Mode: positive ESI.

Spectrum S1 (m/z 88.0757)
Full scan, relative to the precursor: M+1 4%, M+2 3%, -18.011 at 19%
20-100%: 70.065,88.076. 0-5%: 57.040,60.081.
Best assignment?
C4H10NO+; most likely C4H9NO as [M+H]+. No structure assigned. (p = 0.76). tR 7.0 min. Energy setting: 57.
Annotated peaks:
88.076 C4H10NO+ precursor
70.065 C4H8N+ (loss of H2O)
60.081 C3H10N+ (loss of CO)
Candidates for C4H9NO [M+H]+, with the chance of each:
2-(1-Aziridinyl)ethanol, OCCN1CC1, p=0.10
(1-methylaziridin-2-yl)methanol, CN1CC1CO, p=0.05
3-aminobut-3-en-2-ol, C=C(N)C(C)O, p=0.04
2-aminobut-3-en-2-ol, C=CC(C)(N)O, p=0.04
2-(methylamino)prop-2-en-1-ol, C=C(CO)NC, p=0.03
something else, p=0.74

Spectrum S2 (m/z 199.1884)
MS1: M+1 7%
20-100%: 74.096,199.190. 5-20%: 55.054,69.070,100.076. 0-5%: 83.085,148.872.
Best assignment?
Tentatively Azacyclotridecan-2-one, O=C1CCCCCCCCCCCN1 (C12H23NO, [M+H]+). The selected precursor is its M+1 isotope peak. (p = 0.59). tR 7.0 min. Energy setting: 57.

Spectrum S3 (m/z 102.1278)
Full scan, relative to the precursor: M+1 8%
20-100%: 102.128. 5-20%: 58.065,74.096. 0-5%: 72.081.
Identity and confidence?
Likely Triethylamine, CCN(CC)CC (C6H15N, [M+H]+). (p = 0.77). tR 7.0 min. Energy setting: 57.
Annotated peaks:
102.128 C6H16N+ precursor
74.096 C4H12N+ (loss of C2H4)
72.081 C4H10N+ (loss of C2H6)
58.065 C3H8N+ (loss of C3H8)
Candidates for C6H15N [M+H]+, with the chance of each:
Triethylamine, CCN(CC)CC, p=0.77
something else, p=0.23

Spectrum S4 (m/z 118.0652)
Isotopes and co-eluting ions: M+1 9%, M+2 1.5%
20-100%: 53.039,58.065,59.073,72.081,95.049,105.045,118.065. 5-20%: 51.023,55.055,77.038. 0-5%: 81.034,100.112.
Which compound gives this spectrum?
The ion is C8H8N+. tR 7.0 min. Energy setting: 57.

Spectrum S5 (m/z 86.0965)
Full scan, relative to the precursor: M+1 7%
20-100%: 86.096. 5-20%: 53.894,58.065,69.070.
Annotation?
C5H12N+; most likely C5H11N as [M+H]+. No structure assigned. (p = 0.80). tR 7.0 min. Energy setting: 57.
Annotated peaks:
86.096 C5H12N+ precursor
69.070 C5H9+ (loss of NH3)
58.065 C3H8N+ (loss of C2H4)
Candidates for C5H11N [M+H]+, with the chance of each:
2-ethyl-3-methylaziridine, CCC1NC1C, p=0.20
3-methylbut-3-en-2-amine, C=C(C)C(C)N, p=0.13
Piperidine, C1CCNCC1, p=0.10
something else, p=0.57

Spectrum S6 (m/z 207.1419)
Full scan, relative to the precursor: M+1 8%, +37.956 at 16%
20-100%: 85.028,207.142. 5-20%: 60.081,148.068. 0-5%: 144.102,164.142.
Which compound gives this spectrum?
No annotation. tR 7.0 min. Energy setting: 57.

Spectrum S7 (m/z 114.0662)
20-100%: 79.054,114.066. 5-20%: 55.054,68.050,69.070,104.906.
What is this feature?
The ion is C4H8N3O+. A better scan would help confirm this. The spectrum may be mixed. tR 7.0 min. Energy setting: 57.

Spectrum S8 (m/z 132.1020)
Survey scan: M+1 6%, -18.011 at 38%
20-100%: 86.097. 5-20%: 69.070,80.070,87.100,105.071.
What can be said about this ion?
Tentatively Leucine, CC(C)CC(N)C(=O)O or a related isomer (C6H13NO2, [M+H]+). Likely class: Carboxylic acids and derivatives. (p = 0.56). tR 7.0 min. Energy setting: 57.
Annotated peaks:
86.097 C5H12N+ (loss of CH2O2)
69.070 C5H9+ (loss of CH5NO2)
Candidates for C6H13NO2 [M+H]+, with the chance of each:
Leucine, CC(C)CC(N)C(=O)O, p=0.56
Isoleucine, CCC(C)C(N)C(=O)O, p=0.08
something else, p=0.36

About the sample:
Instrument: Thermo Q Exactive HF hybrid Orbitrap
Run type: blank
Project: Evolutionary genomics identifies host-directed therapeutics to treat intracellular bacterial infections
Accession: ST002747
